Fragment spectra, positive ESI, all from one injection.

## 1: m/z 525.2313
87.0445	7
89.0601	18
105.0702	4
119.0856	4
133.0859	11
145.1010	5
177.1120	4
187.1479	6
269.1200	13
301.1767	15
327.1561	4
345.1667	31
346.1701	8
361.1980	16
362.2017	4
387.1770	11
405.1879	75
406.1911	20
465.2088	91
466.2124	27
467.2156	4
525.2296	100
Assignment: Tentative composition C24H38NaO11+. Observed at 3.6 min.
Annotated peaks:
- 525.2296: C24H38NaO11+ precursor
- 465.2088: C22H34NaO9+ loss of C2H4O2
- 405.1879: C20H30NaO7+ loss of C4H8O4
- 387.1770: C20H28NaO6+ loss of C4H10O5
- 361.1980: C19H30NaO5+ loss of C5H8O6
- 345.1667: C18H26NaO5+ loss of C6H12O6
- 327.1561: C18H24NaO4+ loss of C6H14O7
- 301.1767: C17H26NaO3+
- 187.1479: C14H19+
- 177.1120: C8H17O4+
- 145.1010: C11H13+
- 119.0856: C9H11+
- 105.0702: C8H9+
- 89.0601: C4H9O2+
- 87.0445: C4H7O2+

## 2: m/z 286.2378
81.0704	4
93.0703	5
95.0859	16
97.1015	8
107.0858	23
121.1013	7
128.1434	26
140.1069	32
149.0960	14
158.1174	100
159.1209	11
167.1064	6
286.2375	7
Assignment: C16H32NO3+; most likely C16H31NO3 as [M+H]+. No structure assigned. Observed at 3.6 min.
Annotated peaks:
- 286.2375: C16H32NO3+ precursor
- 158.1174: C8H16NO2+ loss of C8H16O
- 149.0960: C10H13O+ loss of C6H19NO2
- 140.1069: C8H14NO+ loss of C8H18O2
- 128.1434: C8H18N+ loss of C8H14O3
- 121.1013: C9H13+ loss of C7H19NO3
- 107.0858: C8H11+ loss of C8H21NO3
- 97.1015: C7H13+ loss of C9H19NO3
- 95.0859: C7H11+ loss of C9H21NO3
- 93.0703: C7H9+ loss of C9H23NO3
- 81.0704: C6H9+

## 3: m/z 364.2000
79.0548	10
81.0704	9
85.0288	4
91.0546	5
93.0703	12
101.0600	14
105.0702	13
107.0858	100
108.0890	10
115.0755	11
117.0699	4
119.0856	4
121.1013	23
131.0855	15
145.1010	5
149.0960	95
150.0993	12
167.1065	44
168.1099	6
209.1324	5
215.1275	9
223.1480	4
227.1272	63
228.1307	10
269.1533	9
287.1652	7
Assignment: Small ions: 131.0855 C10H11+, 121.1013 C9H13+, 107.0858 C8H11+, 105.0702 C8H9+, 101.0600 C5H9O2+, 93.0703 C7H9+, 91.0546 C7H7+, 81.0704 C6H9+, 79.0548 C6H7+. Observed at 3.6 min.

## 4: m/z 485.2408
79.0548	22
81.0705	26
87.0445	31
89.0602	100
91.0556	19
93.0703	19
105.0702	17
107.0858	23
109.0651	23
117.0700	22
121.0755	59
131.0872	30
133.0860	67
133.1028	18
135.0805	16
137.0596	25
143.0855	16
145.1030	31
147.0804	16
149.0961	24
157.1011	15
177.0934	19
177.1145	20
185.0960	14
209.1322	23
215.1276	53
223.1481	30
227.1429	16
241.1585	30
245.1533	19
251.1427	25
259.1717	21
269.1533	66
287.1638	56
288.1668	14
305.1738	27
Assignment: Small ions: 157.1011 C12H13+, 143.0855 C11H11+, 121.0755 C7H9N2+, 117.0700 C9H9+, 109.0651 C7H9O+, 107.0858 C8H11+, 105.0702 C8H9+, 93.0703 C7H9+, 89.0602 C4H9O2+, 87.0445 C4H7O2+, 81.0705 C6H9+, 79.0548 C6H7+. Observed at 3.6 min.

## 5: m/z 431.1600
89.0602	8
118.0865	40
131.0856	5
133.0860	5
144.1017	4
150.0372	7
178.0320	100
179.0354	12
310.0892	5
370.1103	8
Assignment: Small ions: 118.0865 C5H12NO2+, 89.0602 C4H9O2+. Observed at 3.6 min.

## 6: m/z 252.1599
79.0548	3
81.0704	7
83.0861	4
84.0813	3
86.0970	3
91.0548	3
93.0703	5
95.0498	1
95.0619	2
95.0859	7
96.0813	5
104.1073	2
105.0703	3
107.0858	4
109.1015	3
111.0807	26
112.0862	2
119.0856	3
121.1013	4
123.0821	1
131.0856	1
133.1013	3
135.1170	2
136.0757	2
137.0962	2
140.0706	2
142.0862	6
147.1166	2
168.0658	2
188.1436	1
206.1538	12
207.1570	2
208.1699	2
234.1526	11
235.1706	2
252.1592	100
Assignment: C14H22NO3+; most likely C14H21NO3 as [M+H]+. No structure assigned. Observed at 3.6 min.
Annotated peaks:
- 252.1592: C14H22NO3+ precursor
- 208.1699: C13H22NO+ loss of CO2
- 206.1538: C13H20NO+ loss of CH2O2
- 188.1436: C13H18N+ loss of CH2O2 + H2O
- 168.0658: C8H10NO3+ loss of C6H12
- 147.1166: C11H15+ loss of C3H7NO3
- 142.0862: C7H12NO2+ loss of C7H10O
- 140.0706: C7H10NO2+ loss of C7H12O
- 137.0962: C9H13O+ loss of C5H9NO2
- 136.0757: C8H10NO+ loss of C6H12O2
- 135.1170: C10H15+ loss of C4H7NO3
- 131.0856: C10H11+ loss of C4H11NO3
- 121.1013: C9H13+ loss of C5H9NO3
- 119.0856: C9H11+ loss of C5H11NO3
- 111.0807: C7H11O+ loss of C7H11NO2
- 109.1015: C8H13+ loss of C6H9NO3
- 107.0858: C8H11+ loss of C6H11NO3
- 105.0703: C8H9+ loss of C6H13NO3
- 104.1073: C5H14NO+ loss of C9H8O2
- 96.0813: C6H10N+ loss of C8H12O3
- 95.0859: C7H11+ loss of C7H11NO3
- 95.0498: C6H7O+ loss of C8H15NO2
- 93.0703: C7H9+ loss of C7H13NO3
- 91.0548: C7H7+ loss of C7H15NO3
- 86.0970: C5H12N+ loss of C9H10O3
- 84.0813: C5H10N+ loss of C9H12O3
- 83.0861: C6H11+ loss of C8H11NO3
- 81.0704: C6H9+ loss of C8H13NO3
- 79.0548: C6H7+ loss of C8H15NO3

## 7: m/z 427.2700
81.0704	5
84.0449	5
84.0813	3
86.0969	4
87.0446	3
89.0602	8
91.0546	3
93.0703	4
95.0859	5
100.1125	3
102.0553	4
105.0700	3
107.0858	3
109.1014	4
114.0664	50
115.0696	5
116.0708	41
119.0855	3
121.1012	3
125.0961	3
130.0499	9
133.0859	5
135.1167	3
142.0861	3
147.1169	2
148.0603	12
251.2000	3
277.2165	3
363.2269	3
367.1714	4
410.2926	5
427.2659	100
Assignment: Small ions: 135.1167 C10H15+, 130.0499 C5H8NO3+, 121.1012 C9H13+, 119.0855 C9H11+, 116.0708 C5H10NO2+, 109.1014 C8H13+, 107.0858 C8H11+, 105.0700 C8H9+, 102.0553 C4H8NO2+, 100.1125 C6H14N+, 95.0859 C7H11+, 93.0703 C7H9+, 91.0546 C7H7+, 89.0602 C4H9O2+, 87.0446 C4H7O2+, 86.0969 C5H12N+, 84.0813 C5H10N+, 84.0449 C4H6NO+, 81.0704 C6H9+. Observed at 3.7 min.

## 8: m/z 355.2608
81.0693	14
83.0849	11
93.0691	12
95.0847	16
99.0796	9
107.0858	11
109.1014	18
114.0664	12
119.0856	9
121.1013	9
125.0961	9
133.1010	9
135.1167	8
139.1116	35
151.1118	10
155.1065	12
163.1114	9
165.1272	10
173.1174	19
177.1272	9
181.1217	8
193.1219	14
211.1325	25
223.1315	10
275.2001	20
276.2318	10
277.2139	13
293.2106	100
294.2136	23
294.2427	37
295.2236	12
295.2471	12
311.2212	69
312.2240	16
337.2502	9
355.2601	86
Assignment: Precursor loses C6H6 to 277.2139. Tentative formulas, best first: C19H35N2O4+ (score 0.63, explains 75%). The first would be C19H34N2O4 as [M+H]+. Assuming C19H35N2O4+: assigned ions: 337.2502 C19H33N2O3+, 311.2212 C18H31O4+, 294.2427 C18H32NO2+, 293.2106 C18H29O3+, 277.2139 C13H29N2O4+, 276.2318 C18H30NO+, 275.2001 C18H27O2+, 211.1325 C12H19O3+, 193.1219 C12H17O2+, 181.1217 C11H17O2+, 177.1272 C12H17O+, 173.1174 C9H17O3+, 165.1272 C11H17O+, 163.1114 C11H15O+, 155.1065 C9H15O2+, 151.1118 C10H15O+, 139.1116 C9H15O+, 135.1167 C10H15+, 125.0961 C8H13O+, 121.1013 C9H13+, 119.0856 C9H11+, 109.1014 C8H13+, 107.0858 C8H11+, 95.0847 C7H11+, 93.0691 C7H9+, 83.0849 C6H11+, 81.0693 C6H9+. Observed at 3.7 min.

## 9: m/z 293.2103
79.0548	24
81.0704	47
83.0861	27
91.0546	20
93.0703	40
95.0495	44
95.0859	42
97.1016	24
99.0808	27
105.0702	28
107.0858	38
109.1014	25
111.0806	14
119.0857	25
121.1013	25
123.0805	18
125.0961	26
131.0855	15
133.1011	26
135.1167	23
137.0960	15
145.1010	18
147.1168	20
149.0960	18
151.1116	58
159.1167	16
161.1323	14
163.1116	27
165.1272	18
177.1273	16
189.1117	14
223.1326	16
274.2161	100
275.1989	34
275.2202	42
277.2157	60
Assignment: C18H29O3+; most likely C18H28O3 as [M+H]+. No structure assigned. Observed at 3.7 min.
Annotated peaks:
- 223.1326: C13H19O3+ loss of C5H10
- 177.1273: C12H17O+ loss of C6H12O2
- 165.1272: C11H17O+ loss of C7H12O2
- 163.1116: C11H15O+ loss of C7H14O2
- 161.1323: C12H17+ loss of C6H12O3
- 159.1167: C12H15+ loss of C6H14O3
- 151.1116: C10H15O+ loss of C8H14O2
- 149.0960: C10H13O+ loss of C8H16O2
- 147.1168: C11H15+ loss of C7H14O3
- 145.1010: C11H13+ loss of C7H16O3
- 137.0960: C9H13O+ loss of C9H16O2
- 135.1167: C10H15+ loss of C8H14O3
- 131.0855: C10H11+ loss of C8H18O3
- 125.0961: C8H13O+ loss of C10H16O2
- 123.0805: C8H11O+ loss of C10H18O2
- 121.1013: C9H13+ loss of C9H16O3
- 119.0857: C9H11+ loss of C9H18O3
- 111.0806: C7H11O+ loss of C11H18O2
- 109.1014: C8H13+ loss of C10H16O3
- 107.0858: C8H11+ loss of C10H18O3
- 105.0702: C8H9+ loss of C10H20O3
- 99.0808: C6H11O+ loss of C12H18O2
- 97.1016: C7H13+ loss of C11H16O3
- 95.0859: C7H11+ loss of C11H18O3
- 95.0495: C6H7O+ loss of C12H22O2
- 93.0703: C7H9+
- 91.0546: C7H7+
- 83.0861: C6H11+
- 81.0704: C6H9+
- 79.0548: C6H7+

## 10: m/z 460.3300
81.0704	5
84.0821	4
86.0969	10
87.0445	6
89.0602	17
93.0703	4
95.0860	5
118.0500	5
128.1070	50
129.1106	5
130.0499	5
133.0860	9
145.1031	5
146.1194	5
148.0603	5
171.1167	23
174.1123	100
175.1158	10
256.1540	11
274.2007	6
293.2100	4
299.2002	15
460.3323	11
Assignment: Small ions: 171.1167 C13H15+, 130.0499 C5H8NO3+, 118.0500 C4H8NO3+, 89.0602 C4H9O2+, 87.0445 C4H7O2+, 86.0969 C5H12N+. Observed at 3.7 min.

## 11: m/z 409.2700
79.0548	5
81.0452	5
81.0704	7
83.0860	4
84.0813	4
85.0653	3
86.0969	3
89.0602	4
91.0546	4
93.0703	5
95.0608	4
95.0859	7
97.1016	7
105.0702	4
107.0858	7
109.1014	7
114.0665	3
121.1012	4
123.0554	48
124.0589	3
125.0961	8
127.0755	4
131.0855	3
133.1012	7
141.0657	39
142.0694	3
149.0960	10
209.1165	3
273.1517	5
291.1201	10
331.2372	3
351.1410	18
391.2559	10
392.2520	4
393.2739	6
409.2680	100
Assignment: Small ions: 141.0657 C6H9N2O2+, 131.0855 C10H11+, 121.1012 C9H13+, 109.1014 C8H13+, 107.0858 C8H11+, 105.0702 C8H9+, 97.1016 C7H13+, 95.0859 C7H11+, 95.0608 C5H7N2+, 93.0703 C7H9+, 91.0546 C7H7+, 89.0602 C4H9O2+, 86.0969 C5H12N+, 85.0653 C5H9O+, 84.0813 C5H10N+, 83.0860 C6H11+, 81.0704 C6H9+, 81.0452 C4H5N2+, 79.0548 C6H7+. Observed at 3.7 min.

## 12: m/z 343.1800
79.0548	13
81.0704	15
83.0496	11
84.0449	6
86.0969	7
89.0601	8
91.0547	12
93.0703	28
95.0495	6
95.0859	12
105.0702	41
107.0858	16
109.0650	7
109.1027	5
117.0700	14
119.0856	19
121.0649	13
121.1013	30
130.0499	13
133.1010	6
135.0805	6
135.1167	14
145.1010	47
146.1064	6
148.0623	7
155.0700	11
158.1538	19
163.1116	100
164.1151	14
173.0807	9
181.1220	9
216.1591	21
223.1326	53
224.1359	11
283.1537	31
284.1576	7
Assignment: Small ions: 145.1010 C11H13+, 135.1167 C10H15+, 130.0499 C5H8NO3+, 121.1013 C9H13+, 119.0856 C9H11+, 117.0700 C9H9+, 107.0858 C8H11+, 105.0702 C8H9+, 95.0859 C7H11+, 95.0495 C6H7O+, 93.0703 C7H9+, 91.0547 C7H7+, 89.0601 C4H9O2+, 86.0969 C5H12N+, 84.0449 C4H6NO+, 83.0496 C5H7O+, 81.0704 C6H9+, 79.0548 C6H7+. Tentative formulas, best first: C15H27N4O3S+ (score 0.18, explains 94%). Observed at 3.7 min.

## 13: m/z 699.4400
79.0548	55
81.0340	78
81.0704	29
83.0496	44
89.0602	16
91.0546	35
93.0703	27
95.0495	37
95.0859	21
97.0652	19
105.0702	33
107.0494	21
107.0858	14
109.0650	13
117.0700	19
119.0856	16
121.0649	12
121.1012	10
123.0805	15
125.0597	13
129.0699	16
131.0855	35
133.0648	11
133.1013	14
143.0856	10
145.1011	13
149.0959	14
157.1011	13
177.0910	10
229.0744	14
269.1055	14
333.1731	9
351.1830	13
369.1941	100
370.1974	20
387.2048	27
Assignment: Small ions: 157.1011 C12H13+, 145.1011 C11H13+, 143.0856 C11H11+, 131.0855 C10H11+, 129.0699 C10H9+, 121.1012 C9H13+, 119.0856 C9H11+, 117.0700 C9H9+, 107.0858 C8H11+, 105.0702 C8H9+, 97.0652 C6H9O+, 95.0859 C7H11+, 95.0495 C6H7O+, 93.0703 C7H9+, 91.0546 C7H7+, 89.0602 C4H9O2+, 83.0496 C5H7O+, 81.0704 C6H9+, 81.0340 C5H5O+, 79.0548 C6H7+. Observed at 3.8 min.

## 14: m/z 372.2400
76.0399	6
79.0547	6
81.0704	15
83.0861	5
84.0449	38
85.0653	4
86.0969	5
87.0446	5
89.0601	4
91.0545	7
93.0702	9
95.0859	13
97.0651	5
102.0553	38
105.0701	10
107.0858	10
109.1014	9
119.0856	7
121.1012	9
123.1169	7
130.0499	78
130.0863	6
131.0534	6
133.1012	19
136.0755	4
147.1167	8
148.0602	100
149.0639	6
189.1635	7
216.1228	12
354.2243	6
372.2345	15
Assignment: C19H34NO6+; most likely C19H33NO6 as [M+H]+. No structure assigned. Likely class: Carboxylic acids and derivatives. Observed at 3.8 min.
Annotated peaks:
- 372.2345: C19H34NO6+ precursor
- 216.1228: C10H18NO4+ loss of C9H16O2
- 189.1635: C14H21+ loss of C5H13NO6
- 148.0602: C5H10NO4+
- 147.1167: C11H15+
- 136.0755: C8H10NO+
- 130.0863: C6H12NO2+
- 130.0499: C5H8NO3+
- 123.1169: C9H15+
- 121.1012: C9H13+
- 119.0856: C9H11+
- 109.1014: C8H13+
- 107.0858: C8H11+
- 105.0701: C8H9+
- 102.0553: C4H8NO2+
- 97.0651: C6H9O+
- 95.0859: C7H11+
- 93.0702: C7H9+
- 91.0545: C7H7+
- 89.0601: C4H9O2+
- 87.0446: C4H7O2+
- 86.0969: C5H12N+
- 85.0653: C5H9O+
- 84.0449: C4H6NO+
- 83.0861: C6H11+
- 81.0704: C6H9+
- 79.0547: C6H7+
- 76.0399: C2H6NO2+

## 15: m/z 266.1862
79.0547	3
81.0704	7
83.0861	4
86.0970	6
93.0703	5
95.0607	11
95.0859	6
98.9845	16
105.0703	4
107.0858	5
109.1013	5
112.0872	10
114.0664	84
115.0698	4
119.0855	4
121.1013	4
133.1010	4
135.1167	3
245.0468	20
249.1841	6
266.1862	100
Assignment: Small ions: 109.1013 C8H13+, 107.0858 C8H11+, 105.0703 C8H9+, 95.0859 C7H11+, 95.0607 C5H7N2+, 93.0703 C7H9+, 86.0970 C5H12N+, 83.0861 C6H11+, 81.0704 C6H9+. Tentative formulas, best first: C14H24N3O2+ (score 0.19, explains 81%). Observed at 3.8 min.

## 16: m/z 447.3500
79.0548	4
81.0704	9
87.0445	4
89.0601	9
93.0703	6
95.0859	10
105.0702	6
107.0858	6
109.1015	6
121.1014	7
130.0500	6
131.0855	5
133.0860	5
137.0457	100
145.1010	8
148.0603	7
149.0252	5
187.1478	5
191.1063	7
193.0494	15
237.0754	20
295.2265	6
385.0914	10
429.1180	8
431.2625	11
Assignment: Small ions: 145.1010 C11H13+, 131.0855 C10H11+, 130.0500 C5H8NO3+, 121.1014 C9H13+, 109.1015 C8H13+, 107.0858 C8H11+, 105.0702 C8H9+, 95.0859 C7H11+, 93.0703 C7H9+, 89.0601 C4H9O2+, 81.0704 C6H9+. Observed at 3.8 min.

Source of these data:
Organism or sample type: Homo sapiens
Instrument: Q Exactive
Study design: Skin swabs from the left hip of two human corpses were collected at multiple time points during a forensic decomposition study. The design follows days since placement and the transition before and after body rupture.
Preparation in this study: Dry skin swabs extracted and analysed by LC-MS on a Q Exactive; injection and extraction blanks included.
Clinical group: post rupture
Time: 14 days since placement
Material: skin swab, left hip (dry swab)
Study: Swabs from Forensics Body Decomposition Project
